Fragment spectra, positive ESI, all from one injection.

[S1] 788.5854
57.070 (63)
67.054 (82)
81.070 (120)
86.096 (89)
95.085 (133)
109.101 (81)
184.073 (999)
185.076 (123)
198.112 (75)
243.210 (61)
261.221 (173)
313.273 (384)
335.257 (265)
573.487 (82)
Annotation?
By mass alone: 109.101 C8H13+, 95.085 C7H11+, 86.096 C5H12N+, 81.070 C6H9+, 67.054 C5H7+, 57.070 C4H9+. RT 9.4 min.

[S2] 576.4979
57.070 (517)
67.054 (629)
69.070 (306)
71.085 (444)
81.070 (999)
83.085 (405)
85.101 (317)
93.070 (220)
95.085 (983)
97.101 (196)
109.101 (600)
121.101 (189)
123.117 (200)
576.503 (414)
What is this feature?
Likely formula C36H62O4 ([M+NH4]+, ion C36H66NO4+). RT 11.5 min.
Peaks:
576.503: C36H66NO4+ (precursor)
123.117: C9H15+
109.101: C8H13+
97.101: C7H13+
95.085: C7H11+
93.070: C7H9+
85.101: C6H13+
83.085: C6H11+
81.070: C6H9+
71.085: C5H11+
69.070: C5H9+
67.054: C5H7+
57.070: C4H9+

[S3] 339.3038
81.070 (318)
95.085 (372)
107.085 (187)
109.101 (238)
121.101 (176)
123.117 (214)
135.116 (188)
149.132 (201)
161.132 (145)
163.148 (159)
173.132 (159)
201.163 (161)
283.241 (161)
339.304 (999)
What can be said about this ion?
Ion formula probably C25H39+. RT 9.7 min.
Ranked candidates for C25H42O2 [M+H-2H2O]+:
CC(=CCCC(C)C1CCC2(C)CC3(O)C(C)CCC3C(C)=CCC12)CO, p=11%
CC(=CCCC(C)C1(O)CCC(C)=CCC=C(C)CCC=C(C)CC1)CO, p=4%
none of these, p=85%
Peaks:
339.304: C25H39+ (precursor)
283.241: C21H31+ (C4H8 lost)
201.163: C15H21+
173.132: C13H17+
163.148: C12H19+
161.132: C12H17+
149.132: C11H17+
135.116: C10H15+
123.117: C9H15+
109.101: C8H13+
107.085: C8H11+
95.085: C7H11+
81.070: C6H9+

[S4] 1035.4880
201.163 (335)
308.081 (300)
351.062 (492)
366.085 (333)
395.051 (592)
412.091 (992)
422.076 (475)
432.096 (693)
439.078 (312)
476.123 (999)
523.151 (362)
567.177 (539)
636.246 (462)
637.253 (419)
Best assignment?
Not annotated. RT 9.0 min.

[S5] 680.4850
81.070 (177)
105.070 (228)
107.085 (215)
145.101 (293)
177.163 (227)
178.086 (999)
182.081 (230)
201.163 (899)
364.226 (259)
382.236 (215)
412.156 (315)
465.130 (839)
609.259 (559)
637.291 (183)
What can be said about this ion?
By mass alone: 145.101 C11H13+, 107.085 C8H11+, 105.070 C8H9+, 81.070 C6H9+. RT 9.0 min.

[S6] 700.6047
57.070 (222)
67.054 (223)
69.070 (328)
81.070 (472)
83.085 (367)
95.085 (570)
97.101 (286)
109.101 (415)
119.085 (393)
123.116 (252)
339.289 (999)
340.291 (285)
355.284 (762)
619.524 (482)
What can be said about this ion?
By mass alone: 123.116 C9H15+, 119.085 C9H11+, 109.101 C8H13+, 97.101 C7H13+, 95.085 C7H11+, 83.085 C6H11+, 81.070 C6H9+, 69.070 C5H9+, 67.054 C5H7+, 57.070 C4H9+. Candidate ion formulas, none certain: C41H82NO7+ (86% of fragment height). RT 10.2 min.

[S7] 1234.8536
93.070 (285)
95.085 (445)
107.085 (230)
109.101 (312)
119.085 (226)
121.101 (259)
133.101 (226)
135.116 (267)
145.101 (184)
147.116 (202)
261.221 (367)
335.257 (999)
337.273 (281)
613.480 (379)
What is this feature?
Ion formula probably C64H125NNaO17S+. Another ion of the same compound would help confirm this. RT 11.6 min.
Peaks:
337.273: C21H37O3+
335.257: C21H35O3+
261.221: C18H29O+
147.116: C11H15+
145.101: C11H13+
135.116: C10H15+
133.101: C10H13+
119.085: C9H11+
109.101: C8H13+
107.085: C8H11+
95.085: C7H11+
93.070: C7H9+

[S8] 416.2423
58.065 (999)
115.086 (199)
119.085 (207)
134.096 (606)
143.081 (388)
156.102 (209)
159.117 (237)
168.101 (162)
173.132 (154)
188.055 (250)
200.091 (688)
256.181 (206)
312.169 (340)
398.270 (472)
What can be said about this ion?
Likely formula C24H33NO5 ([M+H]+, ion C24H34NO5+). A better scan would help confirm this. RT 12.0 min.
Peaks:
256.181: C18H24O+•
200.091: C9H14NO4+
188.055: C7H10NO5+
173.132: C13H17+
168.101: C9H14NO2+
159.117: C12H15+
156.102: C8H14NO2+
134.096: C9H12N+
119.085: C9H11+
58.065: C3H8N+

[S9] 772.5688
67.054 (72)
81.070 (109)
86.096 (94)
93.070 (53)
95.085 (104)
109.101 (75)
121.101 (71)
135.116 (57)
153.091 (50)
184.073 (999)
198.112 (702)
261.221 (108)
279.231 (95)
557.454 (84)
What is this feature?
By mass alone: 135.116 C10H15+, 109.101 C8H13+, 95.085 C7H11+, 93.070 C7H9+, 86.096 C5H12N+, 81.070 C6H9+, 67.054 C5H7+. RT 9.3 min.

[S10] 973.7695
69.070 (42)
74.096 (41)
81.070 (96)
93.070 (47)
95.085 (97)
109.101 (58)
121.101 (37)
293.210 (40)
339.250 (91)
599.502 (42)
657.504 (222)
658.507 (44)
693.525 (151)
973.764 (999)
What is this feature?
Ion formula probably C57H106NaO10+. RT 12.0 min.
Peaks:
973.764: C57H106NaO10+ (precursor)
693.525: C39H74NaO8+
657.504: C39H70NaO6+
339.250: C18H36NaO4+
293.210: C18H29O3+
109.101: C8H13+
95.085: C7H11+
93.070: C7H9+
81.070: C6H9+
69.070: C5H9+

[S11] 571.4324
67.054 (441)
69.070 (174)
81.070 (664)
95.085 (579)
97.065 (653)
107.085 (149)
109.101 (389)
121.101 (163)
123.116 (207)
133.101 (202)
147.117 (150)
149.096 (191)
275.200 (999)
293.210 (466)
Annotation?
By mass alone: 149.096 C10H13O+, 147.117 C11H15+, 133.101 C10H13+, 123.116 C9H15+, 109.101 C8H13+, 107.085 C8H11+, 97.065 C6H9O+, 95.085 C7H11+, 81.070 C6H9+, 69.070 C5H9+, 67.054 C5H7+. Candidate ion formulas, none certain: C36H59O5+ (100% of fragment height). RT 9.3 min.

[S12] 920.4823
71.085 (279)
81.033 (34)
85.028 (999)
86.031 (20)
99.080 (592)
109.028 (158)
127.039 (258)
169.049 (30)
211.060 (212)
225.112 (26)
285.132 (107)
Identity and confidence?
Likely formula C44H70O19 ([M+NH4]+, ion C44H74NO19+). RT 8.5 min.
Peaks:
285.132: C14H21O6+
211.060: C10H11O5+
127.039: C6H7O3+
109.028: C6H5O2+
99.080: C6H11O+
85.028: C4H5O2+
71.085: C5H11+

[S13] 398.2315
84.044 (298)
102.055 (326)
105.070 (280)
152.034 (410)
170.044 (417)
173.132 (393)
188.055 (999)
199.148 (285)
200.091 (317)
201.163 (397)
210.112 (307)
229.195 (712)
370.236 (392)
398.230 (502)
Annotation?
Likely formula C24H31NO4 ([M+H]+, ion C24H32NO4+). Likely class: Pyrrolines. RT 9.1 min.
Ranked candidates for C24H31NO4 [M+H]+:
Altercrasin E, CC=CC1C=C2C=CC3CC(C)CCC3C2(C)C(=O)C12C(=O)NC(C(C)O)C2=O, p=15%
CC=CC=CC1C=CC2CC(C)C=CC2C1(C)C(O)=C1C(=O)NC(C(C)O)C1=O (in silico), p=10%
none of these, p=75%
Peaks:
398.230: C24H32NO4+ (precursor)
370.236: C23H32NO3+ (CO lost)
229.195: C17H25+
210.112: C11H16NO3+
201.163: C15H21+
200.091: C9H14NO4+
199.148: C15H19+
173.132: C13H17+
170.044: C7H8NO4+
152.034: C7H6NO3+
105.070: C8H9+
102.055: C4H8NO2+
84.044: C4H6NO+

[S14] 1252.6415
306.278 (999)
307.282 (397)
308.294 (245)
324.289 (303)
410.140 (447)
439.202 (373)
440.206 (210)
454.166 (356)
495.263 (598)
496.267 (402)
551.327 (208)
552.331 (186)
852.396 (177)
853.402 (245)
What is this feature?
Not annotated. RT 11.5 min.

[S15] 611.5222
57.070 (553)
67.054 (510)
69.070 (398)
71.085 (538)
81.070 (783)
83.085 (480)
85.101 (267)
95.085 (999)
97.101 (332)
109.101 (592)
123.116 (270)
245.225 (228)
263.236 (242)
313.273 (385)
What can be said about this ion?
Ion formula probably C37H71O6+. RT 10.1 min.
Peaks:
313.273: C19H37O3+
263.236: C18H31O+
245.225: C18H29+
123.116: C9H15+
109.101: C8H13+
97.101: C7H13+
95.085: C7H11+
85.101: C6H13+
83.085: C6H11+
81.070: C6H9+
71.085: C5H11+
69.070: C5H9+
67.054: C5H7+
57.070: C4H9+

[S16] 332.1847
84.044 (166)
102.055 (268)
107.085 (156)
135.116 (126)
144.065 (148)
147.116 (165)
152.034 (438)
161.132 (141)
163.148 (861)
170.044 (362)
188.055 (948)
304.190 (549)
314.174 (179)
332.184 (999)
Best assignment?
The ion is C19H26NO4+. RT 9.9 min.
Peaks:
332.184: C19H26NO4+ (precursor)
314.174: C19H24NO3+ (H2O lost)
304.190: C18H26NO3+ (CO lost)
170.044: C7H8NO4+
163.148: C12H19+
161.132: C12H17+
152.034: C7H6NO3+
147.116: C11H15+
144.065: C6H10NO3+
135.116: C10H15+
107.085: C8H11+
102.055: C4H8NO2+
84.044: C4H6NO+

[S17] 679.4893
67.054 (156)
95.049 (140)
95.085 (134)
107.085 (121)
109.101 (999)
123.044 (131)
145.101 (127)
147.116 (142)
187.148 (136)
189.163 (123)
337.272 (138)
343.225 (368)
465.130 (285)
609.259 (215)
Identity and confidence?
By mass alone: 147.116 C11H15+, 145.101 C11H13+, 123.044 C7H7O2+, 109.101 C8H13+, 107.085 C8H11+, 95.085 C7H11+, 95.049 C6H7O+, 67.054 C5H7+. Candidate ion formulas, none certain: C36H72O9P+ (84% of fragment height). RT 9.8 min.

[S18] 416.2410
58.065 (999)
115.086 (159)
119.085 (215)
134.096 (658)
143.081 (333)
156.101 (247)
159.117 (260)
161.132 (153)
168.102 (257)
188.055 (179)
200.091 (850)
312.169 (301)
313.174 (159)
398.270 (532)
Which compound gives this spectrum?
By mass alone: 168.102 C9H14NO2+, 161.132 C12H17+, 159.117 C12H15+, 156.101 C8H14NO2+, 143.081 C6H11N2O2+, 134.096 C9H12N+, 119.085 C9H11+, 115.086 C5H11N2O+, 58.065 C3H8N+. RT 11.0 min.

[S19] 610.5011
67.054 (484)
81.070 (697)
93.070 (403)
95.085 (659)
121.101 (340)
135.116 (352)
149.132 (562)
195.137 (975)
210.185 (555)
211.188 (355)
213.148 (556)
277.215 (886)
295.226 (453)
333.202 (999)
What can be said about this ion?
The ion is C36H68NO6+. A better scan would help confirm this. RT 9.2 min.
Peaks:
295.226: C18H31O3+
277.215: C18H29O2+
213.148: C12H21O3+
210.185: C13H24NO+
195.137: C12H19O2+
149.132: C11H17+
135.116: C10H15+
95.085: C7H11+
93.070: C7H9+
81.070: C6H9+
67.054: C5H7+

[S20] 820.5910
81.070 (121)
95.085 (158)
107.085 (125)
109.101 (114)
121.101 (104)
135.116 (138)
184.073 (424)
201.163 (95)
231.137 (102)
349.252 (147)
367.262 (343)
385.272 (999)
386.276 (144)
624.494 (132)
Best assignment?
By mass alone: 135.116 C10H15+, 109.101 C8H13+, 107.085 C8H11+, 95.085 C7H11+, 81.070 C6H9+. RT 9.2 min.

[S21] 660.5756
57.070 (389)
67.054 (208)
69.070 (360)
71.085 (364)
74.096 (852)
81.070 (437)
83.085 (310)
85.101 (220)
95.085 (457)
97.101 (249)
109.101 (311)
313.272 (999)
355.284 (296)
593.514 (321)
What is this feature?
Ion formula probably C38H78NO7+. Another ion of the same compound would help confirm this. RT 10.8 min.
Peaks:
593.514: C37H69O5+ (CH9NO2 lost)
355.284: C21H39O4+
313.272: C19H37O3+
109.101: C8H13+
97.101: C7H13+
95.085: C7H11+
85.101: C6H13+
83.085: C6H11+
81.070: C6H9+
71.085: C5H11+
69.070: C5H9+
67.054: C5H7+
57.070: C4H9+

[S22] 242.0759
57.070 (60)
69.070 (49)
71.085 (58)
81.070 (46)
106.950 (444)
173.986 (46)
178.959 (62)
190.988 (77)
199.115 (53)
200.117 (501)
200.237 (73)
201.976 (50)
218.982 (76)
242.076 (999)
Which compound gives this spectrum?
By mass alone: 57.070 C4H9+. RT 12.1 min.

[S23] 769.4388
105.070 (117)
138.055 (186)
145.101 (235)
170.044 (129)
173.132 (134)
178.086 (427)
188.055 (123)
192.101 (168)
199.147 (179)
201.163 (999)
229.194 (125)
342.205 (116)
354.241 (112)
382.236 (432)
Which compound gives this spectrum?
By mass alone: 173.132 C13H17+, 170.044 C7H8NO4+, 145.101 C11H13+, 138.055 C7H8NO2+, 105.070 C8H9+. RT 9.6 min.

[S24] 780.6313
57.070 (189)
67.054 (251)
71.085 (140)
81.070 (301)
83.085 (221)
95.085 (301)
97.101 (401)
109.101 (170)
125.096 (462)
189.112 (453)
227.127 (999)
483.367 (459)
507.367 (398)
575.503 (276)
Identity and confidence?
By mass alone: 125.096 C8H13O+, 109.101 C8H13+, 97.101 C7H13+, 95.085 C7H11+, 83.085 C6H11+, 81.070 C6H9+, 71.085 C5H11+, 67.054 C5H7+, 57.070 C4H9+. RT 12.0 min.

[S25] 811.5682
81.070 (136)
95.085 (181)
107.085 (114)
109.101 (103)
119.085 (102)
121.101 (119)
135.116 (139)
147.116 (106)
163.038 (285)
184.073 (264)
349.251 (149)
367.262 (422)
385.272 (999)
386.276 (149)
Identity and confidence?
By mass alone: 147.116 C11H15+, 135.116 C10H15+, 119.085 C9H11+, 109.101 C8H13+, 107.085 C8H11+, 95.085 C7H11+, 81.070 C6H9+. RT 9.3 min.

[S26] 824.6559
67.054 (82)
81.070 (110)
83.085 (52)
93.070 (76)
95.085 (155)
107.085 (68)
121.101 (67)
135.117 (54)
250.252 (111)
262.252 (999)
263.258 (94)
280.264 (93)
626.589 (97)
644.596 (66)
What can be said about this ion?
A weak lead: HexCer 42:3;O3, C48H89NO9, [M+H]+. RT 11.3 min.
Peaks:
644.596: C42H78NO3+
262.252: C18H32N+
250.252: C17H32N+
135.117: C10H15+
107.085: C8H11+
95.085: C7H11+
93.070: C7H9+
83.085: C6H11+
81.070: C6H9+
67.054: C5H7+

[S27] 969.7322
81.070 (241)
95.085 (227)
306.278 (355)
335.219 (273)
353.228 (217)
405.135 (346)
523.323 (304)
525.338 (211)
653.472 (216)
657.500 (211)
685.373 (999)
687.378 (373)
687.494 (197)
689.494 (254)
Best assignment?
By mass alone: 95.085 C7H11+, 81.070 C6H9+. RT 11.2 min.

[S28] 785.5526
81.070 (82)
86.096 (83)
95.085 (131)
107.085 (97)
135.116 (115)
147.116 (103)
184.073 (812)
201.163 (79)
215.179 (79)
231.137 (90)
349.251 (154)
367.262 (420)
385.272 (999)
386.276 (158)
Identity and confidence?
By mass alone: 147.116 C11H15+, 135.116 C10H15+, 107.085 C8H11+, 95.085 C7H11+, 86.096 C5H12N+, 81.070 C6H9+. RT 9.2 min.

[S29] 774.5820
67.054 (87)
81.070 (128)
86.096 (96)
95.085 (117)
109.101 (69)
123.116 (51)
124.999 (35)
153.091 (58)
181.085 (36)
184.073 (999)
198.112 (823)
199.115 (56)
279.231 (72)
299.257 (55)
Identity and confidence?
By mass alone: 123.116 C9H15+, 109.101 C8H13+, 95.085 C7H11+, 86.096 C5H12N+, 81.070 C6H9+, 67.054 C5H7+. RT 9.0 min.

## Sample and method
Species: Alternaria
Instrument: Q Exactive
Time: 3 weeks
Material: fungal culture extract
Extract: ethyl acetate
Method: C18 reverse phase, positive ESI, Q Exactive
Study: Chemical and Genetic Fungal Diversity
Keywords: LCMS, ALTERNARIA
